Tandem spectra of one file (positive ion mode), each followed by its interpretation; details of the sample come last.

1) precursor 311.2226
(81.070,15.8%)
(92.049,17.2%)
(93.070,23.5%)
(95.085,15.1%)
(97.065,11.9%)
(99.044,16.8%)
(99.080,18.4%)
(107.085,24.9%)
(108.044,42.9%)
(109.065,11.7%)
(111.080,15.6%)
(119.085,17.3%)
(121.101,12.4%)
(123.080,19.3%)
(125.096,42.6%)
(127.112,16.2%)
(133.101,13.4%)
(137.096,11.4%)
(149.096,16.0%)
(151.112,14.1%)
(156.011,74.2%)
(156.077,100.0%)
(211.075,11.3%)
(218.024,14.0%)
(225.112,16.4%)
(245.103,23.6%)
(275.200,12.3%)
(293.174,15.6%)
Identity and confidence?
Tentative composition C18H31O4+. This scan alone may not settle the call. Confidence 0.81. It comes off at 3.5 min.
Fragment ions: 81.070: C6H9+; 93.070: C7H9+; 95.085: C7H11+; 97.065: C6H9O+; 99.044: C5H7O2+; 99.080: C6H11O+; 107.085: C8H11+; 109.065: C7H9O+; 111.080: C7H11O+; 119.085: C9H11+; 121.101: C9H13+; 123.080: C8H11O+; 127.112: C8H15O+; 133.101: C10H13+; 137.096: C9H13O+; 149.096: C10H13O+; 151.112: C10H15O+; 225.112: C12H17O4+; 275.200: C18H27O2+

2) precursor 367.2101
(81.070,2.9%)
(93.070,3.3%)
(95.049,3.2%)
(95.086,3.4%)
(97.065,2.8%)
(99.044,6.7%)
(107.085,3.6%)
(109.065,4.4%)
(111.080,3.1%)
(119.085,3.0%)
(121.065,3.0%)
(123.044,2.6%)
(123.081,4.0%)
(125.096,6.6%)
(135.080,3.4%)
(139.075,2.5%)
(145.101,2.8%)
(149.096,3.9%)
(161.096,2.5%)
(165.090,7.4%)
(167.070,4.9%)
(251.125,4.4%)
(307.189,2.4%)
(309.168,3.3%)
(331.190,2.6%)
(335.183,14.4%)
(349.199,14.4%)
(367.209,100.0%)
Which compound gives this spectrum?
Ion formula C20H31O6+; adduct and structure open. This scan alone may not settle the call. Confidence 0.91. It comes off at 3.5 min.
Fragment ions: 81.070: C6H9+; 93.070: C7H9+; 95.049: C6H7O+; 95.086: C7H11+; 97.065: C6H9O+; 99.044: C5H7O2+; 107.085: C8H11+; 109.065: C7H9O+; 111.080: C7H11O+; 119.085: C9H11+; 121.065: C8H9O+; 123.044: C7H7O2+; 123.081: C8H11O+; 135.080: C9H11O+; 139.075: C8H11O2+; 145.101: C11H13+; 149.096: C10H13O+; 161.096: C11H13O+; 167.070: C9H11O3+; 307.189: C18H27O4+; 331.190: C20H27O4+; 367.209: precursor

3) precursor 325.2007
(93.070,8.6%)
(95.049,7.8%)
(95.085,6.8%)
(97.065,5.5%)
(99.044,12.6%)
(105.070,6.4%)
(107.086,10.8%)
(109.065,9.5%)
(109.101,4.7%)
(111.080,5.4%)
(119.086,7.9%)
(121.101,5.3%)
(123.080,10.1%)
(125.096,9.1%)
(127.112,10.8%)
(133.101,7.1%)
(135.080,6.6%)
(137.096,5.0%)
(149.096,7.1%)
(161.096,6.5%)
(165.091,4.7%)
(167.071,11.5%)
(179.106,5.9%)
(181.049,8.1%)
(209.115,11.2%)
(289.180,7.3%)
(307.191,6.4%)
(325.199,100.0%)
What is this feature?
Mass differences fit H2O to 307.191, 2 H2O to 289.180. Small ions: 167.071 C9H11O3+, 149.096 C10H13O+, 137.096 C9H13O+, 135.080 C9H11O+, 133.101 C10H13+, 127.112 C8H15O+, 123.080 C8H11O+, 121.101 C9H13+, 119.086 C9H11+, 111.080 C7H11O+, 109.101 C8H13+, 109.065 C7H9O+, 107.086 C8H11+, 105.070 C8H9+, 99.044 C5H7O2+, 97.065 C6H9O+, 95.085 C7H11+, 95.049 C6H7O+, 93.070 C7H9+. It comes off at 3.6 min.

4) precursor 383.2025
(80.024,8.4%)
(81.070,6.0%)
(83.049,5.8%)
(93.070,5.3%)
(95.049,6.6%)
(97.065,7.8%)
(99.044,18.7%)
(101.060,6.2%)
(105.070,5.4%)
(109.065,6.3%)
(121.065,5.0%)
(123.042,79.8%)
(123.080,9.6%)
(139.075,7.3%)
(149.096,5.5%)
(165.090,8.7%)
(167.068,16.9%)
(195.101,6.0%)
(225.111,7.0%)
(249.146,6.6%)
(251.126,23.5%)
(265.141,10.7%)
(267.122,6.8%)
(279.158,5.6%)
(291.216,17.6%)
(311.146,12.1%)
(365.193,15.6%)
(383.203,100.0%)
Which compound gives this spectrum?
Tentative composition C18H32NaO7+. Confidence 0.61. It comes off at 3.6 min.
Fragment ions: 81.070: C6H9+; 83.049: C5H7O+; 93.070: C7H9+; 95.049: C6H7O+; 97.065: C6H9O+; 99.044: C5H7O2+; 101.060: C5H9O2+; 105.070: C8H9+; 109.065: C7H9O+; 121.065: C8H9O+; 123.042: C5H8NaO2+; 123.080: C8H11O+; 139.075: C8H11O2+; 149.096: C10H13O+; 165.090: C10H13O2+; 167.068: C7H12NaO3+; 195.101: C11H15O3+; 249.146: C13H22NaO3+; 251.126: C12H20NaO4+; 265.141: C13H22NaO4+; 279.158: C16H23O4+; 291.216: C15H31O5+; 311.146: C14H24NaO6+; 365.193: C18H30NaO6+; 383.203: precursor

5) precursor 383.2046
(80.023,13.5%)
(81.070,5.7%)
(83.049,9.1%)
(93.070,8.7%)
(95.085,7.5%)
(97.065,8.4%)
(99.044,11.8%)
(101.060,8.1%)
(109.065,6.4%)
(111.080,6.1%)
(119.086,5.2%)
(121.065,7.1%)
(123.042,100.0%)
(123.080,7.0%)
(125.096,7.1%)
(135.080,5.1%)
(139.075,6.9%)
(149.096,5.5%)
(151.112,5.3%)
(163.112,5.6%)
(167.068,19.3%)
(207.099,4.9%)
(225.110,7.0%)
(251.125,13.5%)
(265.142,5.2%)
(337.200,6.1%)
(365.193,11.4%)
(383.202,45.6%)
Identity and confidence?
Likely formula C18H32O7 ([M+Na]+, ion C18H32NaO7+). This ion alone may not settle the call. Confidence 0.70. It comes off at 3.6 min.
Fragment ions: 81.070: C6H9+; 83.049: C5H7O+; 93.070: C7H9+; 95.085: C7H11+; 97.065: C6H9O+; 99.044: C5H7O2+; 101.060: C5H9O2+; 109.065: C7H9O+; 111.080: C7H11O+; 119.086: C9H11+; 121.065: C8H9O+; 123.042: C5H8NaO2+; 123.080: C8H11O+; 135.080: C9H11O+; 139.075: C8H11O2+; 149.096: C10H13O+; 151.112: C10H15O+; 163.112: C11H15O+; 167.068: C7H12NaO3+; 207.099: C10H16NaO3+; 225.110: C10H18NaO4+; 251.125: C12H20NaO4+; 265.142: C13H22NaO4+; 337.200: C17H30NaO5+; 365.193: C18H30NaO6+; 383.202: precursor

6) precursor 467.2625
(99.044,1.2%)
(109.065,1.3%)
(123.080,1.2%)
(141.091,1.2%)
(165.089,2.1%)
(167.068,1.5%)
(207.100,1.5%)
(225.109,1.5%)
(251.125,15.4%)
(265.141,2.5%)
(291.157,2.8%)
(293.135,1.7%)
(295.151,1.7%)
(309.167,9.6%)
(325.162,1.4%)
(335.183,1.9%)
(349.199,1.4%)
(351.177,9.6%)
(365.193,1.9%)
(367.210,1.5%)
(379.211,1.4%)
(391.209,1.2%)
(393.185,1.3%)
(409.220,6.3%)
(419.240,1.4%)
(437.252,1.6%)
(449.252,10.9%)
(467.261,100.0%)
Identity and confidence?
Likely formula C23H40O8 ([M+Na]+, ion C23H40NaO8+). This scan alone may not settle the call. Confidence 0.73. It comes off at 3.6 min.
Fragment ions: 99.044: C5H7O2+; 109.065: C7H9O+; 123.080: C8H11O+; 141.091: C8H13O2+; 165.089: C8H14NaO2+; 167.068: C7H12NaO3+; 207.100: C10H16NaO3+; 225.109: C10H18NaO4+; 251.125: C12H20NaO4+; 265.141: C13H22NaO4+; 291.157: C15H24NaO4+; 293.135: C14H22NaO5+; 295.151: C14H24NaO5+; 309.167: C15H26NaO5+; 325.162: C15H26NaO6+; 335.183: C17H28NaO5+; 349.199: C18H30NaO5+; 351.177: C17H28NaO6+; 365.193: C18H30NaO6+; 367.210: C18H32NaO6+; 379.211: C21H31O6+; 391.209: C20H32NaO6+; 409.220: C20H34NaO7+; 419.240: C22H36NaO6+; 437.252: C22H38NaO7+; 449.252: C23H38NaO7+; 467.261: precursor

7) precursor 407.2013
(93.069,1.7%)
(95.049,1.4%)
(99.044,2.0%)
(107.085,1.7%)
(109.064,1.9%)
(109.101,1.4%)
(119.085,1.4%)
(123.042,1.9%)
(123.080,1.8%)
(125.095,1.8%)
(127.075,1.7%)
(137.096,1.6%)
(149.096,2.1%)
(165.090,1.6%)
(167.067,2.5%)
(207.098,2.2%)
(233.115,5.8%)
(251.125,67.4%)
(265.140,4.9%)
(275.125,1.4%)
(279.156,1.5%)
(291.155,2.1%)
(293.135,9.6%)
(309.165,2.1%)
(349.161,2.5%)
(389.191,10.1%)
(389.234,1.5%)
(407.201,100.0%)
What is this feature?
Mass differences fit H2O to 389.191. It comes off at 3.6 min.

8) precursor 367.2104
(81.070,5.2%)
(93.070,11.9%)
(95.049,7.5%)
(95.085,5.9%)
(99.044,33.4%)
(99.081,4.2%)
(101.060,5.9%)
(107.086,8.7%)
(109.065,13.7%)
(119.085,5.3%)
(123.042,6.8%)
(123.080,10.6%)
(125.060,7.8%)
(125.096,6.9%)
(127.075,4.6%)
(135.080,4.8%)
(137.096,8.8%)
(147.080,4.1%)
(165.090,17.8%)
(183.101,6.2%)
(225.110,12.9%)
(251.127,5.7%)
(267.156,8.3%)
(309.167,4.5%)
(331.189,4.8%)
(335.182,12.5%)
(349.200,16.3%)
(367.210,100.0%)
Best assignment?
Likely formula C20H30O6 ([M+H]+, ion C20H31O6+). This scan alone may not settle the call. Confidence 0.77. It comes off at 3.6 min.
Fragment ions: 81.070: C6H9+; 93.070: C7H9+; 95.049: C6H7O+; 95.085: C7H11+; 99.044: C5H7O2+; 99.081: C6H11O+; 101.060: C5H9O2+; 107.086: C8H11+; 109.065: C7H9O+; 119.085: C9H11+; 123.080: C8H11O+; 125.060: C7H9O2+; 127.075: C7H11O2+; 135.080: C9H11O+; 137.096: C9H13O+; 147.080: C10H11O+; 165.090: C10H13O2+; 183.101: C10H15O3+; 331.189: C20H27O4+; 349.200: C20H29O5+; 367.210: precursor

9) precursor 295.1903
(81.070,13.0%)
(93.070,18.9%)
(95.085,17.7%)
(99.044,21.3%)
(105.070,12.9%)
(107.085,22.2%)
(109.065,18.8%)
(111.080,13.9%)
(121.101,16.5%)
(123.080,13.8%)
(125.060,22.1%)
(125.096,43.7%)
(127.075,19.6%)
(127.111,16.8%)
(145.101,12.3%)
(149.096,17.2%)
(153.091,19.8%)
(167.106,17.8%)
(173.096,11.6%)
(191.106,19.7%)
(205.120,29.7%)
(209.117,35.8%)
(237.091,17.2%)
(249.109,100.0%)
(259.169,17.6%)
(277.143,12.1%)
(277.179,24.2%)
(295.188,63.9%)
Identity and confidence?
Ion formula C17H27O4+; adduct and structure open. Confidence 0.98. It comes off at 3.6 min.
Fragment ions: 81.070: C6H9+; 93.070: C7H9+; 95.085: C7H11+; 99.044: C5H7O2+; 105.070: C8H9+; 107.085: C8H11+; 109.065: C7H9O+; 111.080: C7H11O+; 121.101: C9H13+; 123.080: C8H11O+; 125.060: C7H9O2+; 127.075: C7H11O2+; 127.111: C8H15O+; 145.101: C11H13+; 149.096: C10H13O+; 153.091: C9H13O2+; 167.106: C10H15O2+; 191.106: C12H15O2+; 209.117: C12H17O3+; 259.169: C17H23O2+; 277.179: C17H25O3+; 295.188: precursor

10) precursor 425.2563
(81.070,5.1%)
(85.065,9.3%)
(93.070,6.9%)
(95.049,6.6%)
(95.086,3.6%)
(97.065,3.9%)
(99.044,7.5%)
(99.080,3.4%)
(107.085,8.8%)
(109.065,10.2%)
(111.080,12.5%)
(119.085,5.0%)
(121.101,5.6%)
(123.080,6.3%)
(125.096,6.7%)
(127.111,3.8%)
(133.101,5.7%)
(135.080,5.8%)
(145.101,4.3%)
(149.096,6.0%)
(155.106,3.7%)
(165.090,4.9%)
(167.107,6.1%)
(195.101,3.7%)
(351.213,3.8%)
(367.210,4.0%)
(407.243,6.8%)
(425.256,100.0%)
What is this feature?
Ranked ion formulas (unconfirmed): C20H41O7S+, score 0.83; C22H38N2O4P+, score 0.13. Top candidate: [M+H]+ of C20H40O7S. Assuming C20H41O7S+: fragment formulas: 195.101 C11H15O3+, 167.107 C10H15O2+, 165.090 C10H13O2+, 155.106 C9H15O2+, 149.096 C10H13O+, 145.101 C11H13+, 135.080 C9H11O+, 133.101 C10H13+, 127.111 C8H15O+, 123.080 C8H11O+, 121.101 C9H13+, 119.085 C9H11+, 111.080 C7H11O+, 109.065 C7H9O+, 107.085 C8H11+, 99.080 C6H11O+, 99.044 C5H7O2+, 97.065 C6H9O+, 95.086 C7H11+, 95.049 C6H7O+, 93.070 C7H9+, 85.065 C5H9O+, 81.070 C6H9+. It comes off at 3.7 min.

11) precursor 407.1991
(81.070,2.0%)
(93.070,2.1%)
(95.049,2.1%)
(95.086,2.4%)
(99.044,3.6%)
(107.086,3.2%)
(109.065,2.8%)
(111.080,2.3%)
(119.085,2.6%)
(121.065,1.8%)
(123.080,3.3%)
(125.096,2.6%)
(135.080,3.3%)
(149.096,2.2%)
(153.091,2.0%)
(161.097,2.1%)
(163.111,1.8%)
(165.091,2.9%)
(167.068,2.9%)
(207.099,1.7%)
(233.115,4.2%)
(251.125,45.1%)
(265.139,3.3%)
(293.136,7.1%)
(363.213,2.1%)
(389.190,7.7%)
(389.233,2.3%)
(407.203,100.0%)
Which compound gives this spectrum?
Small ions: 135.080 C9H11O+, 123.080 C8H11O+, 119.085 C9H11+, 109.065 C7H9O+, 107.086 C8H11+, 99.044 C5H7O2+, 95.086 C7H11+. It comes off at 3.7 min.

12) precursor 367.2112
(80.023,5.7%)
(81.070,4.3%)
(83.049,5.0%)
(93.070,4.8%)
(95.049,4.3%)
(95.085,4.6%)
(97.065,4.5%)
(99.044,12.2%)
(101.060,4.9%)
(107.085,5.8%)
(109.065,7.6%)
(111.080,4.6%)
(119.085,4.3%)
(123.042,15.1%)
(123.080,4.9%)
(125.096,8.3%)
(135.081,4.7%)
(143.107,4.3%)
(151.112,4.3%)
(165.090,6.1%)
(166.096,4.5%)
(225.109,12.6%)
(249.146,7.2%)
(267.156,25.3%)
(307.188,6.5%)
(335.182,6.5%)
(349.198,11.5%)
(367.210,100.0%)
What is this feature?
Ion formula C20H31O6+; adduct and structure open. This scan alone may not settle the call. Confidence 0.91. It comes off at 3.7 min.
Fragment ions: 81.070: C6H9+; 83.049: C5H7O+; 93.070: C7H9+; 95.049: C6H7O+; 95.085: C7H11+; 97.065: C6H9O+; 99.044: C5H7O2+; 101.060: C5H9O2+; 107.085: C8H11+; 109.065: C7H9O+; 111.080: C7H11O+; 119.085: C9H11+; 123.080: C8H11O+; 135.081: C9H11O+; 143.107: C8H15O2+; 151.112: C10H15O+; 165.090: C10H13O2+; 367.210: precursor

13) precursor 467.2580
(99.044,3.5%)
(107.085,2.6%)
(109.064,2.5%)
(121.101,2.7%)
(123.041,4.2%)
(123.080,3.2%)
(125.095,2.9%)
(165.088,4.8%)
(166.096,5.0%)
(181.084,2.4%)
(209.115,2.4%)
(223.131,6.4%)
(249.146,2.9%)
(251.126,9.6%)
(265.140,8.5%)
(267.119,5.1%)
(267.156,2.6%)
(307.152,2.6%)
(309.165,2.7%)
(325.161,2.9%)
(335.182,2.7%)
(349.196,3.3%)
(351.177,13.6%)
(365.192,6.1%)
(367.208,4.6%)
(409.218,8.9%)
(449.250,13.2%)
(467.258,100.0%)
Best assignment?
Small ions: 123.080 C8H11O+, 121.101 C9H13+, 107.085 C8H11+, 99.044 C5H7O2+. It comes off at 3.7 min.

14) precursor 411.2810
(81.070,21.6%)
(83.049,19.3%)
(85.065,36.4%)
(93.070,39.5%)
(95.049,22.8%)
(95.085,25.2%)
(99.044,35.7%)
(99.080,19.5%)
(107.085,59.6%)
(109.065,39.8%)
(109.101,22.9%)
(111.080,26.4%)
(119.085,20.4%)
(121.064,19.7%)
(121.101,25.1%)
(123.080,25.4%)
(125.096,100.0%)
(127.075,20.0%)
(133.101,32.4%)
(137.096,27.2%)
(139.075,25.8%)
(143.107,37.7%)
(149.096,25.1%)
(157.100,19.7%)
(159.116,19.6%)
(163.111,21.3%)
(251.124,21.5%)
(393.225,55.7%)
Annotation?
Small ions: 163.111 C11H15O+, 159.116 C12H15+, 149.096 C10H13O+, 143.107 C8H15O2+, 137.096 C9H13O+, 133.101 C10H13+, 127.075 C7H11O2+, 123.080 C8H11O+, 121.101 C9H13+, 119.085 C9H11+, 111.080 C7H11O+, 109.101 C8H13+, 109.065 C7H9O+, 107.085 C8H11+, 99.080 C6H11O+, 99.044 C5H7O2+, 95.085 C7H11+, 95.049 C6H7O+, 93.070 C7H9+, 85.065 C5H9O+, 83.049 C5H7O+, 81.070 C6H9+. It comes off at 3.8 min.

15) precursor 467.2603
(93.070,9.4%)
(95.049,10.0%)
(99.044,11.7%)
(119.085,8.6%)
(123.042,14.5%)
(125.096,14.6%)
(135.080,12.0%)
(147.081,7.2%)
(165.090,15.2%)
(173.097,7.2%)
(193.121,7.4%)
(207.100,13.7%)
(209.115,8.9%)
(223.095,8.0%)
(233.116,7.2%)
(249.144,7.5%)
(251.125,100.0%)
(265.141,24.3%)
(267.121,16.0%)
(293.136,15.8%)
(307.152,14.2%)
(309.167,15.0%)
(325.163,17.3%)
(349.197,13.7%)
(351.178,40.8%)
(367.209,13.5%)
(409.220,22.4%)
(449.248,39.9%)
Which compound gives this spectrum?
Small ions: 135.080 C9H11O+, 119.085 C9H11+, 99.044 C5H7O2+, 95.049 C6H7O+, 93.070 C7H9+. It comes off at 3.8 min.

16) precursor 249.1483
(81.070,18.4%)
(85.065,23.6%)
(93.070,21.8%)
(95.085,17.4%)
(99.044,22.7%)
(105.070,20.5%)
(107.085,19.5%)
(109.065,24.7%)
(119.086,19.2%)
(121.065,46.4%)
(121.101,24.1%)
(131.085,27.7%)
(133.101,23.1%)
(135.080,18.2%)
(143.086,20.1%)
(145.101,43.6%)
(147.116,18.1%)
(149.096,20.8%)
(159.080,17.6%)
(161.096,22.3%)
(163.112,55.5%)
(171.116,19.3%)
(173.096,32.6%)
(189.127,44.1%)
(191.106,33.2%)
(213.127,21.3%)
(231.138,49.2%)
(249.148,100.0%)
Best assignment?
Ion formula C15H21O3+; adduct and structure open. This scan alone may not settle the call. Confidence 0.98. It comes off at 3.8 min.
Fragment ions: 81.070: C6H9+; 85.065: C5H9O+; 93.070: C7H9+; 95.085: C7H11+; 99.044: C5H7O2+; 105.070: C8H9+; 107.085: C8H11+; 109.065: C7H9O+; 119.086: C9H11+; 121.065: C8H9O+; 121.101: C9H13+; 131.085: C10H11+; 133.101: C10H13+; 135.080: C9H11O+; 143.086: C11H11+; 145.101: C11H13+; 147.116: C11H15+; 149.096: C10H13O+; 159.080: C11H11O+; 161.096: C11H13O+; 163.112: C11H15O+; 171.116: C13H15+; 173.096: C12H13O+; 189.127: C13H17O+; 191.106: C12H15O2+; 213.127: C15H17O+; 231.138: C15H19O2+; 249.148: precursor

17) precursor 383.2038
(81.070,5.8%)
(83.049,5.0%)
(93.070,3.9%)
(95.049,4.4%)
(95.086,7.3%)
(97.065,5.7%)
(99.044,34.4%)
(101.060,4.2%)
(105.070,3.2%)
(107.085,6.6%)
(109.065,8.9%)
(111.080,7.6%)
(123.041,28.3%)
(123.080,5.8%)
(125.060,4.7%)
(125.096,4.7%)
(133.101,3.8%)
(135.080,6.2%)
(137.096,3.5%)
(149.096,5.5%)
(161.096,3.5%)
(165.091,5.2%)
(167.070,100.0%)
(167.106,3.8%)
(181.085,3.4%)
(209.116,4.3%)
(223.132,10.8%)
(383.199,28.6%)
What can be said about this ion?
Tentative composition C18H32NaO7+. This ion alone may not settle the call. Confidence 0.84. It comes off at 3.9 min.
Fragment ions: 81.070: C6H9+; 83.049: C5H7O+; 95.049: C6H7O+; 95.086: C7H11+; 97.065: C6H9O+; 99.044: C5H7O2+; 101.060: C5H9O2+; 107.085: C8H11+; 109.065: C7H9O+; 111.080: C7H11O+; 123.041: C5H8NaO2+; 123.080: C8H11O+; 125.060: C7H9O2+; 135.080: C9H11O+; 149.096: C10H13O+; 165.091: C10H13O2+; 167.070: C9H11O3+; 223.132: C13H19O3+

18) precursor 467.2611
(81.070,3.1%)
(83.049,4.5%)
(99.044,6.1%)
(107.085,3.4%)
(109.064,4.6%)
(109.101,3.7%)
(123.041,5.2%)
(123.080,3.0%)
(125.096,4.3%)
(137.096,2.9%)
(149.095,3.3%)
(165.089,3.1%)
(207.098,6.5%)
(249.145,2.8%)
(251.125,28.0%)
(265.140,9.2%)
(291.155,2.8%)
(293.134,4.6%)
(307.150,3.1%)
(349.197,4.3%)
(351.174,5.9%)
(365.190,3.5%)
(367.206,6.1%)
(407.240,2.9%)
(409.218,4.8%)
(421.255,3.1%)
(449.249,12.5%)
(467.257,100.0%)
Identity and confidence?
Mass differences fit CH2O2 to 421.255, C2H4O2 to 407.240. Small ions: 137.096 C9H13O+, 109.101 C8H13+, 109.064 C7H9O+, 107.085 C8H11+, 99.044 C5H7O2+, 83.049 C5H7O+, 81.070 C6H9+. It comes off at 3.9 min.

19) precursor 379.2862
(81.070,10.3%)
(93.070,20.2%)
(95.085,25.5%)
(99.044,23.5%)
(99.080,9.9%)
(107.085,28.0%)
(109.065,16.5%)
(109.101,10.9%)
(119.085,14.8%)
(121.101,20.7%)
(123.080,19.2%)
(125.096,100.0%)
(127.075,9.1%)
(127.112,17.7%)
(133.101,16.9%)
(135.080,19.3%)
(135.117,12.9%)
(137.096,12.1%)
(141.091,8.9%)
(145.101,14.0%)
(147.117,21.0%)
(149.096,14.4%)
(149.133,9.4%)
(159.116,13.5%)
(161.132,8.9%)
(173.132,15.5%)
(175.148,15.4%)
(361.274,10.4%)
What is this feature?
Mass differences fit H2O to 361.274. Ranked ion formulas (unconfirmed): C20H43O4S+, score 0.76. Top candidate: [M+H]+ of C20H42O4S. Assuming C20H43O4S+: fragments: 175.148 C13H19+, 173.132 C13H17+, 161.132 C12H17+, 159.116 C12H15+, 149.133 C11H17+, 149.096 C10H13O+, 147.117 C11H15+, 145.101 C11H13+, 141.091 C8H13O2+, 137.096 C9H13O+, 135.117 C10H15+, 135.080 C9H11O+, 133.101 C10H13+, 127.112 C8H15O+, 127.075 C7H11O2+, 123.080 C8H11O+, 121.101 C9H13+, 119.085 C9H11+, 109.101 C8H13+, 109.065 C7H9O+, 107.085 C8H11+, 99.080 C6H11O+, 99.044 C5H7O2+, 95.085 C7H11+, 93.070 C7H9+, 81.070 C6H9+. It comes off at 3.9 min.

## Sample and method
Study organism: Homo sapiens
Mass spectrometer: Q Exactive
Preparation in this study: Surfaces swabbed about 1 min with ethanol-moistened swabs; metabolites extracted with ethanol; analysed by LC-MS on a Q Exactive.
Material: surface swab
Extract: ethanol
Setting: house
Data set: Homechem LCMS data
MassIVE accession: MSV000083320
